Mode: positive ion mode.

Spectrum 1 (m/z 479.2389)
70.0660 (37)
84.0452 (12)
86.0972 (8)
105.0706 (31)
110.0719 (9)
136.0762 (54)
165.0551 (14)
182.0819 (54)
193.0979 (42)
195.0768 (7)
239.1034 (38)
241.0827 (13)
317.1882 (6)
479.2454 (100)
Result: Losses from the precursor: C6H10O5 to 317.1882. Small ions: 136.0762 C8H10NO+, 105.0706 C8H9+, 86.0972 C5H12N+, 84.0452 C4H6NO+, 70.0660 C4H8N+. Formula candidates: C24H35N2O8+ 0.63. Elutes at 6.6 min.

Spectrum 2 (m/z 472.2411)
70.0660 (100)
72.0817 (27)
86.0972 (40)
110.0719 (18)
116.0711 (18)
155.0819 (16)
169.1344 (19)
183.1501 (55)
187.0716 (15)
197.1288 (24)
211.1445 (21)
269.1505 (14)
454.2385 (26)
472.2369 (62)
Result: Small ions: 169.1344 C9H17N2O+, 155.0819 C7H11N2O2+, 116.0711 C5H10NO2+, 110.0719 C5H8N3+, 86.0972 C5H12N+, 72.0817 C4H10N+, 70.0660 C4H8N+. Formula candidates: C20H34N5O8+ 0.15. Elutes at 6.6 min.

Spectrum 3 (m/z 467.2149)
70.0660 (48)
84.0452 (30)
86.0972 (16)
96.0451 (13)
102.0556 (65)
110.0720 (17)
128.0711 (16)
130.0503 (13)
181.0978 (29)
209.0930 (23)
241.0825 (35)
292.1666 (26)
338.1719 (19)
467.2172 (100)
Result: Small ions: 130.0503 C5H8NO3+, 128.0711 C6H10NO2+, 110.0720 C5H8N3+, 102.0556 C4H8NO2+, 96.0451 C5H6NO+, 86.0972 C5H12N+, 84.0452 C4H6NO+, 70.0660 C4H8N+. Elutes at 6.6 min.

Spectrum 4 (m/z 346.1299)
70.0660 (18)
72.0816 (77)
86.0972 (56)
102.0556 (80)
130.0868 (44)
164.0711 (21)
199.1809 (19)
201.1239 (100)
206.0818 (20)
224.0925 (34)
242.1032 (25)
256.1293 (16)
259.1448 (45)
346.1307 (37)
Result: Small ions: 130.0868 C6H12NO2+, 102.0556 C4H8NO2+, 86.0972 C5H12N+, 72.0816 C4H10N+, 70.0660 C4H8N+. Elutes at 6.6 min.

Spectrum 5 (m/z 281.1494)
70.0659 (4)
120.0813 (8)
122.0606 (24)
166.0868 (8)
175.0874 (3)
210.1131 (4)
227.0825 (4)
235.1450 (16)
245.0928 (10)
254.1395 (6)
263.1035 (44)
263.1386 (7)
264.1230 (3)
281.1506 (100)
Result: Losses from the precursor: HCN to 254.1395, CH2O2 to 235.1450. Likely formula C14H20N2O4 ([M+H]+, ion C14H21N2O4+). Elutes at 6.7 min.

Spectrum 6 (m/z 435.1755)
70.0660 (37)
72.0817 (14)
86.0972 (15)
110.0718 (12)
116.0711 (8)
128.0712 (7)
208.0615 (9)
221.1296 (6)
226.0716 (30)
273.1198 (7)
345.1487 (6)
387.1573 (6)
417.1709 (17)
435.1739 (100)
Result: Small ions: 128.0712 C6H10NO2+, 116.0711 C5H10NO2+, 110.0718 C5H8N3+, 86.0972 C5H12N+, 72.0817 C4H10N+, 70.0660 C4H8N+. Elutes at 6.7 min.

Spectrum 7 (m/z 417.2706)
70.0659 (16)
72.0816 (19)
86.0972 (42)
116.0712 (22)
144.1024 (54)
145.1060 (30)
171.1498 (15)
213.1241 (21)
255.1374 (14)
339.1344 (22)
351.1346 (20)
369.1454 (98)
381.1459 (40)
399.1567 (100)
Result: Ion formula probably C19H37N4O6+. This ion alone may not settle the call. Elutes at 6.7 min.

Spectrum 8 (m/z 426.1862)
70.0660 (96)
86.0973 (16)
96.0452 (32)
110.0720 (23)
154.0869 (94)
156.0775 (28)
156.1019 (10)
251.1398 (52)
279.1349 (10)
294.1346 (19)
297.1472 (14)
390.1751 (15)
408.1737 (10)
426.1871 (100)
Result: Small ions: 156.0775 C6H10N3O2+, 154.0869 C8H12NO2+, 110.0720 C5H8N3+, 96.0452 C5H6NO+, 86.0973 C5H12N+, 70.0660 C4H8N+. Formula candidates: C19H28N3O8+ 0.33. Elutes at 6.7 min.

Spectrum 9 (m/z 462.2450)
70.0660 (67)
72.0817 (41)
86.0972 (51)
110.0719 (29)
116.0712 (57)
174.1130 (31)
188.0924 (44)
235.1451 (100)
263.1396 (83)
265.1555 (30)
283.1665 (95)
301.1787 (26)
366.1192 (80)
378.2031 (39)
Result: Ion formula probably C20H36N3O9+. Elutes at 6.7 min.

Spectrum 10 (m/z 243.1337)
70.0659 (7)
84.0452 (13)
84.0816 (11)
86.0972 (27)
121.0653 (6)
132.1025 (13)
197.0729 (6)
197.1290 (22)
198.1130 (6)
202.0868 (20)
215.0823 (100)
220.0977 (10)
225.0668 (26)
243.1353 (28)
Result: Losses from the precursor: CH2O2 to 197.1290. Ion formula C11H19N2O4+; adduct and structure open. This ion alone may not settle the call. Elutes at 6.7 min.

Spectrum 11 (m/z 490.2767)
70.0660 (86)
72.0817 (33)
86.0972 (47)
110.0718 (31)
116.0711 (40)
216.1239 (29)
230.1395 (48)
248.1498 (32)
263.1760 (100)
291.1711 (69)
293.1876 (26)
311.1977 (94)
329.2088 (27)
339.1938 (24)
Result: Small ions: 116.0711 C5H10NO2+, 110.0718 C5H8N3+, 86.0972 C5H12N+, 72.0817 C4H10N+, 70.0660 C4H8N+. Elutes at 6.7 min.

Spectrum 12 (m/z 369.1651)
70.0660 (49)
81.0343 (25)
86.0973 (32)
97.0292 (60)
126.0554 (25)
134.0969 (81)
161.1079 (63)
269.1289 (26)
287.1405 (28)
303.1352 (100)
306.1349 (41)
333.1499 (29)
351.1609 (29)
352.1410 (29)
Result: Losses from the precursor: NH3 to 352.1410. Ion formula probably C17H25N2O7+. The call may need more than this one scan. Elutes at 6.7 min.

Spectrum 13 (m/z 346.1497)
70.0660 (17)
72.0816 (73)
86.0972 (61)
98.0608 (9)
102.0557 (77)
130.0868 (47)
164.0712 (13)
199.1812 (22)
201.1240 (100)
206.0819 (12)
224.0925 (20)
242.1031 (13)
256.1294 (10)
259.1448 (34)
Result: Ion formula probably C15H24NO8+. Elutes at 6.7 min.

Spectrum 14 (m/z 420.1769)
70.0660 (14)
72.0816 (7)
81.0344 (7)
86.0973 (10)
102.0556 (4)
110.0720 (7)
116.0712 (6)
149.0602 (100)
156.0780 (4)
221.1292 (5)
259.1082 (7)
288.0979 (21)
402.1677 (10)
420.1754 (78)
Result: Losses from the precursor: H2O to 402.1677. Small ions: 116.0712 C5H10NO2+, 110.0720 C5H8N3+, 86.0973 C5H12N+, 81.0344 C5H5O+, 72.0816 C4H10N+, 70.0660 C4H8N+. Formula candidates: C20H26N3O7+ 0.87. The first would be C20H25N3O7 as [M+H]+. Elutes at 6.7 min.

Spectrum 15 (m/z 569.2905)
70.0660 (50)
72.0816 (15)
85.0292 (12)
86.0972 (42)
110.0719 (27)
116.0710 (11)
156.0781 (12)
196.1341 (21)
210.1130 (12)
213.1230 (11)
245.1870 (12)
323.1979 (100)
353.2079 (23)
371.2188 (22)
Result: Losses from the precursor: C12H20O10 to 245.1870. Small ions: 116.0710 C5H10NO2+, 110.0719 C5H8N3+, 86.0972 C5H12N+, 85.0292 C4H5O2+, 72.0816 C4H10N+, 70.0660 C4H8N+. Elutes at 6.7 min.

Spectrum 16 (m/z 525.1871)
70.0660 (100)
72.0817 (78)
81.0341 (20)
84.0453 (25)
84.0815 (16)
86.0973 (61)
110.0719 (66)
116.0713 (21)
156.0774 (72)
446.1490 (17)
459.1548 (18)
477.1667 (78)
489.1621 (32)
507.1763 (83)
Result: Small ions: 156.0774 C6H10N3O2+, 116.0713 C5H10NO2+, 110.0719 C5H8N3+, 86.0973 C5H12N+, 84.0453 C4H6NO+, 81.0341 C5H5O+, 72.0817 C4H10N+, 70.0660 C4H8N+. Elutes at 6.7 min.

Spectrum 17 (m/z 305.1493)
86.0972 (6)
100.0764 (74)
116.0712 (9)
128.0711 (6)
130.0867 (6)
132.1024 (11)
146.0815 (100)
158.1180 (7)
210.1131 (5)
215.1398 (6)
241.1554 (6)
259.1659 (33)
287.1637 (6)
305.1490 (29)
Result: Ion formula probably C16H21N2O4+. Elutes at 6.7 min.

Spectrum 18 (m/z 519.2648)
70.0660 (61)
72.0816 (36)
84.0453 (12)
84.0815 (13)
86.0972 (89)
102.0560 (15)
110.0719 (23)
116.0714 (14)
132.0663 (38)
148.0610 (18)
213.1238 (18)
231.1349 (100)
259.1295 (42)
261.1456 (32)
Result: Small ions: 132.0663 C5H10NO3+, 116.0714 C5H10NO2+, 110.0719 C5H8N3+, 102.0560 C4H8NO2+, 86.0972 C5H12N+, 84.0815 C5H10N+, 72.0816 C4H10N+, 70.0660 C4H8N+. Elutes at 6.7 min.

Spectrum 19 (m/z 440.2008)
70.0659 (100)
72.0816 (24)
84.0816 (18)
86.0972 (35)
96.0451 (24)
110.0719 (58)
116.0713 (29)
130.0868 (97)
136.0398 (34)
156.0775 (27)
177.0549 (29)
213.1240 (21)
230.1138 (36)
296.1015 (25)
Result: Small ions: 156.0775 C6H10N3O2+, 130.0868 C6H12NO2+, 116.0713 C5H10NO2+, 110.0719 C5H8N3+, 96.0451 C5H6NO+, 86.0972 C5H12N+, 72.0816 C4H10N+, 70.0659 C4H8N+. Elutes at 6.7 min.

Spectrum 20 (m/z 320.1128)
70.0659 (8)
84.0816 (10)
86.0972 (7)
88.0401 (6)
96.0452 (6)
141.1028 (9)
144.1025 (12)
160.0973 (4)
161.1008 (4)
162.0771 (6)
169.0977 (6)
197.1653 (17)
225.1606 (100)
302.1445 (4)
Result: Ion formula probably C16H18NO6+. Elutes at 6.7 min.

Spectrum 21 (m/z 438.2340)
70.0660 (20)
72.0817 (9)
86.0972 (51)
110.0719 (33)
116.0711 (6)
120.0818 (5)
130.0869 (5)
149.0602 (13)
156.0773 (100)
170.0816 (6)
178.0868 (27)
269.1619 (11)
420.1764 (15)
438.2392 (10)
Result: Ion formula probably C20H32N5O6+. Elutes at 6.7 min.

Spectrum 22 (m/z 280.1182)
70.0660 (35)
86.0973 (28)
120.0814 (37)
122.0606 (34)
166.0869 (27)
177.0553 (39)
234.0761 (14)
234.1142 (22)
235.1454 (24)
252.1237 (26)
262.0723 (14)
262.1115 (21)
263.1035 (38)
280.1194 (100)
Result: Losses from the precursor: CO to 252.1237, CH2O2 to 234.1142. Likely formula C14H17NO5 ([M+H]+, ion C14H18NO5+). Elutes at 6.7 min.

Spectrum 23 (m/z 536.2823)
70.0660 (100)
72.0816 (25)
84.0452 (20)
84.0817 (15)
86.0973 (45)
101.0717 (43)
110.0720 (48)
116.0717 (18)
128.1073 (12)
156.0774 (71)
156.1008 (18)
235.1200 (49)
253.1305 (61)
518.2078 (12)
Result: Small ions: 156.0774 C6H10N3O2+, 116.0717 C5H10NO2+, 110.0720 C5H8N3+, 101.0717 C4H9N2O+, 86.0973 C5H12N+, 84.0452 C4H6NO+, 72.0816 C4H10N+, 70.0660 C4H8N+. Elutes at 6.7 min.

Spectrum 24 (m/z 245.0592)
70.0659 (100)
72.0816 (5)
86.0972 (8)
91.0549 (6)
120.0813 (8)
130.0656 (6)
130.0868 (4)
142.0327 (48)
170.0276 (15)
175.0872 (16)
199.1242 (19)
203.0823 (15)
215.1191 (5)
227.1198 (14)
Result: Losses from the precursor: C2H5NO2 to 170.0276. Ion formula probably C9H13N2O4S+. Elutes at 6.7 min.

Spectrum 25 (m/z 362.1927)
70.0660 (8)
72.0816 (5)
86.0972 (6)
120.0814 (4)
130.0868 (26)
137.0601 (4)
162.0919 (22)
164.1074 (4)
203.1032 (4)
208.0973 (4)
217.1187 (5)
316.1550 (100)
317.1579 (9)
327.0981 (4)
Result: Ion formula probably C15H28N3O7+. A better scan would help confirm this. Much of the strong signal is not assigned to this ion. Elutes at 6.7 min.

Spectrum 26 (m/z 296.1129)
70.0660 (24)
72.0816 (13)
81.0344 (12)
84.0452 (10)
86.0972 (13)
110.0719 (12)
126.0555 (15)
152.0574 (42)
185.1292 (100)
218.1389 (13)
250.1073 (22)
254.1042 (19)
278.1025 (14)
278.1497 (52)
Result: Losses from the precursor: H2O to 278.1025, C2H2O to 254.1042. Likely formula C14H17NO6 ([M+H]+, ion C14H18NO6+). Elutes at 6.7 min.

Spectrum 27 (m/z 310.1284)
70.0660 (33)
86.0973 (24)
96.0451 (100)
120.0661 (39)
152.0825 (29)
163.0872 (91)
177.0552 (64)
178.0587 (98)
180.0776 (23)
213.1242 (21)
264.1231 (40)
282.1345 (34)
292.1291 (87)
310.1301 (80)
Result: Losses from the precursor: CO to 282.1345, CH2O2 to 264.1231. Ion formula probably C15H20NO6+. A better scan would help confirm this. Elutes at 6.7 min.

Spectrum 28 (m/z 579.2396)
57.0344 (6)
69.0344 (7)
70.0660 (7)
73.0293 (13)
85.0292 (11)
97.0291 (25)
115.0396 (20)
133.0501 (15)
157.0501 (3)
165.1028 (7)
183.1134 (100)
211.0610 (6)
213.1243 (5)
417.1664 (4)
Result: Small ions: 165.1028 C9H13N2O+, 133.0501 C5H9O4+, 115.0396 C5H7O3+, 97.0291 C5H5O2+, 85.0292 C4H5O2+, 73.0293 C3H5O2+, 70.0660 C4H8N+, 69.0344 C4H5O+. Formula candidates: C24H39N2O14+ 0.65. Elutes at 6.7 min.

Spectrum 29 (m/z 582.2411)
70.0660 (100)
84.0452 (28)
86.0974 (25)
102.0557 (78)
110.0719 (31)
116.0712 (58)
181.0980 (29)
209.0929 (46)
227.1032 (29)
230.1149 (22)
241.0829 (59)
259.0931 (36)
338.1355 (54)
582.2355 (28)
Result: Small ions: 116.0712 C5H10NO2+, 110.0719 C5H8N3+, 102.0557 C4H8NO2+, 86.0974 C5H12N+, 84.0452 C4H6NO+, 70.0660 C4H8N+. Formula candidates: C25H36N5O11+ 0.20. Elutes at 6.7 min.

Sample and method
Source given for the study: cereal vinegar sediment (food)
Mass spectrometer: Q Exactive HF-X
Material: cereal vinegar sediment
Extract: 80% methanol
Method: positive mode, HSS T3, Q Exactive HF-X
Data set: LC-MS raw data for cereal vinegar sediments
